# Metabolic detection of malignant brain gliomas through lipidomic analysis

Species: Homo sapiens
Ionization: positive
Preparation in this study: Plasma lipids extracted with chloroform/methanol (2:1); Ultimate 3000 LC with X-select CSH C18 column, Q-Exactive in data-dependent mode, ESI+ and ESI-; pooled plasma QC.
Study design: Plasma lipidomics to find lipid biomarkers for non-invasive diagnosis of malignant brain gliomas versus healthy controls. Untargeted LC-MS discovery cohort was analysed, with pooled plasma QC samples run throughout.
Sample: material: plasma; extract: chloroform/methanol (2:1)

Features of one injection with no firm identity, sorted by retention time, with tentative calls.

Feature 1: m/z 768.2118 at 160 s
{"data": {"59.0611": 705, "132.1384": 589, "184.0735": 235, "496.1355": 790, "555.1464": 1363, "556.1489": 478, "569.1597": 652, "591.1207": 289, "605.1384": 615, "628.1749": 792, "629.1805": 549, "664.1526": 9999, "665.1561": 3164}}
By mass alone: 132.1384 C7H18NO+, 59.0611 C2H7N2+. No formula scored well. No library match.

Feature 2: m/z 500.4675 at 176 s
{"data": {"57.0707": [3791, "C4H9+"], "59.0612": 9999, "66.9849": 310, "71.0863": [4533, "C5H11+"], "74.0970": 848, "83.0496": [414, "C5H7O+"], "85.1016": [3508, "C6H13+"], "88.1125": 1593, "101.0600": [2729, "C5H9O2+"], "103.8485": 321, "111.0443": [2780, "C6H7O2+"], "128.9779": 368, "129.0543": [2744, "C6H9O3+"], "130.0638": 339, "147.0655": [2477, "C6H11O4+"], "297.2423": 1877, "396.9907": 721, "483.4434": [634, "C30H59O4+ (loss of NH3)"]}}
Ion C30H62NO4+, likely [M+NH4]+ of C30H58O4; structure open. Likely class: Fatty Acyls.
Structure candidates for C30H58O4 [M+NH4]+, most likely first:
- bis(10-methylundecyl) hexanedioate, CC(C)CCCCCCCCCOC(=O)CCCCC(=O)OCCCCCCCCCC(C)C (0.26)
- didodecyl hexanedioate, CCCCCCCCCCCCOC(=O)CCCCC(=O)OCCCCCCCCCCCC (0.10)
- bis(2-butyloctyl) hexanedioate, CCCCCCC(CCCC)COC(=O)CCCCC(=O)OCC(CCCC)CCCCCC (0.04)
- bis(2-ethyldecyl) hexanedioate, CCCCCCCCC(CC)COC(=O)CCCCC(=O)OCC(CC)CCCCCCCC (0.03)
- other (0.57)

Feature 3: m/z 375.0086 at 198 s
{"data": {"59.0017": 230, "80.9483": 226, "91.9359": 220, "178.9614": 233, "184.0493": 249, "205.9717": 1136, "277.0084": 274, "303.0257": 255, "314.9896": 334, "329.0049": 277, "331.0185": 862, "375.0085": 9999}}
Neutral losses: CH2O2 to 329.0049, C2H4O2 to 314.9896. No formula scored well. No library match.
